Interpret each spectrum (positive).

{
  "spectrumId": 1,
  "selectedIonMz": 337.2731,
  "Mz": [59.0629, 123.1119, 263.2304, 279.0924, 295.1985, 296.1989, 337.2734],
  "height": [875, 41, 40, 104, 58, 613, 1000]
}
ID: Best ion formula, uncertain: C21H37O3+. Some main peaks are unassigned, so the spectrum may be mixed. RT = 2.3 min

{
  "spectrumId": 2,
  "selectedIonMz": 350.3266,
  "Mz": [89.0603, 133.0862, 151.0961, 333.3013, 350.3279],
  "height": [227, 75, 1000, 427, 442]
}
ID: [M+NH4]+ of C19H40O4; a weak lead is 2-[2-(2-tridecoxyethoxy)ethoxy]ethanol, CCCCCCCCCCCCCOCCOCCOCCO or something close to it. Confidence 0.51. RT = 2.3 min.
Structure candidates for C19H40O4 [M+NH4]+, most likely first: 2-[2-(2-tridecoxyethoxy)ethoxy]ethanol, CCCCCCCCCCCCCOCCOCCOCCO: 0.51; not listed: 0.49

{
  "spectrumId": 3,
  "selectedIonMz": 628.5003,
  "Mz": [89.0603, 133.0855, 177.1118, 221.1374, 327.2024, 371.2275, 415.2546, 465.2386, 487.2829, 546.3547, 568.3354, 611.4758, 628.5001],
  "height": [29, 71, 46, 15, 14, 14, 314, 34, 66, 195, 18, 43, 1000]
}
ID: Losses from the precursor: NH3 to 611.4758. Likely formula C32H66O10 ([M+NH4]+, ion C32H70NO10+). Likely class: Organooxygen compounds. Confidence 0.85. RT = 2.3 min.
Structure candidates for C32H66O10 [M+NH4]+, most likely first: CCCCCCCCCCCCCCOCCOCCOCCOCCOCCOCCOCCOCCOCCO: 0.44; CCCCCCCCCCCCC(C)OCCOCCOCCOCCOCCOCCOCCOCCOCCO (in silico): 0.03; not listed: 0.53

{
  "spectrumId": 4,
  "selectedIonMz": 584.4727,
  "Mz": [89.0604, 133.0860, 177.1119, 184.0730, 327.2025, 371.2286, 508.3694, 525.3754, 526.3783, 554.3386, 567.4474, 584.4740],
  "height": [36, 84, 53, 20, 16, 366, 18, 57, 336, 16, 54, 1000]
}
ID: Losses from the precursor: NH3 to 567.4474. [M+NH4]+ of C30H62O9; a weak lead is CCCCCCCCCCCCCCOCCOCCOCCOCCOCCOCCOCCOCCO or something close to it. Confidence 0.51. RT = 2.3 min.
Structure candidates for C30H62O9 [M+NH4]+, most likely first: CCCCCCCCCCCCCCOCCOCCOCCOCCOCCOCCOCCOCCO: 0.39; CCCCCCCCCCCCC(C)OCCOCCOCCOCCOCCOCCOCCOCCO (in silico): 0.05; not listed: 0.56

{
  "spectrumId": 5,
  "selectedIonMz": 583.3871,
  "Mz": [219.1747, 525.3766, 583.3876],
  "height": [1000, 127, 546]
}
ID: Best ion formula, uncertain: C33H51N4O5+. Confidence 0.57. RT = 2.5 min.
Structure candidates for C33H47N3O5 [M+NH4]+, most likely first: CC(C)(C)c1cc(Cn2c(=O)[nH]c(=O)n(Cc3cc(C(C)(C)C)c(O)c(C(C)(C)C)c3)c2=O)cc(C(C)(C)C)c1O: 0.46; not listed: 0.54

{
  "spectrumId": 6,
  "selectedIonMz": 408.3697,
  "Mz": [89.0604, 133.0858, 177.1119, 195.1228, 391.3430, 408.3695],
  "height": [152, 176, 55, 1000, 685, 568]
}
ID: Losses from the precursor: NH3 to 391.3430. [M+NH4]+ of C22H46O5; a weak lead is 2-[2-[2-(2-tetradecoxyethoxy)ethoxy]ethoxy]ethanol, CCCCCCCCCCCCCCOCCOCCOCCOCCO or something close to it. Confidence 0.51. RT = 2.6 min.
Structure candidates for C22H46O5 [M+NH4]+, most likely first: 2-[2-[2-(2-tetradecoxyethoxy)ethoxy]ethoxy]ethanol, CCCCCCCCCCCCCCOCCOCCOCCOCCO: 0.51; not listed: 0.49

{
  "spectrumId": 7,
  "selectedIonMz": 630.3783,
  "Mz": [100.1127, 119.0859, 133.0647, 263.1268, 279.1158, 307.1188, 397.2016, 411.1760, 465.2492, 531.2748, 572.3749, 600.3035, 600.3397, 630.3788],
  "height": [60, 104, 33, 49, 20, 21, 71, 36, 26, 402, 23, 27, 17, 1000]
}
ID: Fragments with one fitting formula: 119.0859 C9H11+, 100.1127 C6H14N+. Candidate ion formulas, none certain: C32H57NO9P+, score 0.21. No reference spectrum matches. RT = 2.7 min

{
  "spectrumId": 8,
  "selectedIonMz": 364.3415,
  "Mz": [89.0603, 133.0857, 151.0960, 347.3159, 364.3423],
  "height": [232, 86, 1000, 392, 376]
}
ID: Losses from the precursor: NH3 to 347.3159. [M+NH4]+ of C20H42O4; probably 2-[2-(2-tetradecoxyethoxy)ethoxy]ethanol, CCCCCCCCCCCCCCOCCOCCOCCO or a near isomer. Confidence 0.72. RT = 2.7 min.
Structure candidates for C20H42O4 [M+NH4]+, most likely first: 2-[2-(2-tetradecoxyethoxy)ethoxy]ethanol, CCCCCCCCCCCCCCOCCOCCOCCO: 0.72; not listed: 0.28

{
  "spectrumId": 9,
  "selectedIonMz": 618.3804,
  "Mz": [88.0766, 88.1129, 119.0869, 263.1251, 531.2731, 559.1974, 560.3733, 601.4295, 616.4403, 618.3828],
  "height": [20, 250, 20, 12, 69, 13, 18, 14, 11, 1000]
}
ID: Fragments with one fitting formula: 88.1129 C5H14N+, 88.0766 C4H10NO+. No confident formula. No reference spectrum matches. RT = 2.7 min

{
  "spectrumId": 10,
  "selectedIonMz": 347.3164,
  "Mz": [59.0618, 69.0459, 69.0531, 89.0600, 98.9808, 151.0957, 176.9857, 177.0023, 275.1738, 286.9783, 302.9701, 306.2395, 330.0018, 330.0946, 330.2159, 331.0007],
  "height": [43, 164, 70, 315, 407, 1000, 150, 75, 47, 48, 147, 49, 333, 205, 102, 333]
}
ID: Best ion formula, uncertain: C20H43O4+. RT = 2.7 min

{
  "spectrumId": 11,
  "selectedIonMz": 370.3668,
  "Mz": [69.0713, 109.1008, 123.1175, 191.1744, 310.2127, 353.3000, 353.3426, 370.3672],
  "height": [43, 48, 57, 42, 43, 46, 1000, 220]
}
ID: Fragments with one fitting formula: 123.1175 C9H15+. Candidate ion formulas, none certain: C23H48NO2+, score 0.73. If right, neutral C23H47NO2, [M+H]+. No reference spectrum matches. RT = 2.8 min

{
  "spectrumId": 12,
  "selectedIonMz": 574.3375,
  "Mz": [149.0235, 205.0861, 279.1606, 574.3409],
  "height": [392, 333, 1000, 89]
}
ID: Best ion formula, uncertain: C32H48NO8+. Another ion of the same compound would help confirm this. Confidence 0.87. RT = 2.8 min

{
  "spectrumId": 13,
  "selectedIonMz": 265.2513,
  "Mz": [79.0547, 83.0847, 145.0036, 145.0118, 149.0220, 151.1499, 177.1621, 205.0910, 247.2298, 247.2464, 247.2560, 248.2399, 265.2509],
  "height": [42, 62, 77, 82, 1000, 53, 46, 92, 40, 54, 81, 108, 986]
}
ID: Best ion formula, uncertain: C18H33O+. The call may need more than this one scan. RT = 2.9 min

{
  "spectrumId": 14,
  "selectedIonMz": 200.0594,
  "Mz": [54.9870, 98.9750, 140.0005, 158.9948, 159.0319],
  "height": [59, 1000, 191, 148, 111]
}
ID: Probably not a sample metabolite as such: calcium adduct ion, CaC7H14NO3+. Confidence 0.58. RT = 2.9 min

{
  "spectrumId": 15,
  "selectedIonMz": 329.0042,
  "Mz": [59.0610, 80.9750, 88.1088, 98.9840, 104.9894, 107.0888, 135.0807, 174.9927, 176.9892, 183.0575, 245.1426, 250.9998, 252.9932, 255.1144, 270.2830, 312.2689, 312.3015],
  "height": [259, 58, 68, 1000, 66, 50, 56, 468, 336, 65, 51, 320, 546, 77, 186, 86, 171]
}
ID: Fragments with one fitting formula: 59.0610 C2H7N2+. No confident formula. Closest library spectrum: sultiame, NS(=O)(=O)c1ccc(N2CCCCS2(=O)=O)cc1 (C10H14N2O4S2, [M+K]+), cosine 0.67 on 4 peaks; too weak to name it. RT = 3.0 min

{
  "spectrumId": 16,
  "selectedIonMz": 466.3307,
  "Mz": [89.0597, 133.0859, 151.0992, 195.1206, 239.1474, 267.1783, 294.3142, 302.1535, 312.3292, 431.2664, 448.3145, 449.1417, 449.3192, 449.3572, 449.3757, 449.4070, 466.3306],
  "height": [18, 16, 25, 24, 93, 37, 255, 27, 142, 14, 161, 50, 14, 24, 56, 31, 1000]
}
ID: Ion formula C23H49NO6P+; adduct and structure open. A better scan would help confirm this. RT = 3.0 min

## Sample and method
Sample origin: Mus musculus
Treatment: high-fat diet, diet reversed to control
Strain: C57BL/6
Material: plasma
Time: 24 weeks of age
Title: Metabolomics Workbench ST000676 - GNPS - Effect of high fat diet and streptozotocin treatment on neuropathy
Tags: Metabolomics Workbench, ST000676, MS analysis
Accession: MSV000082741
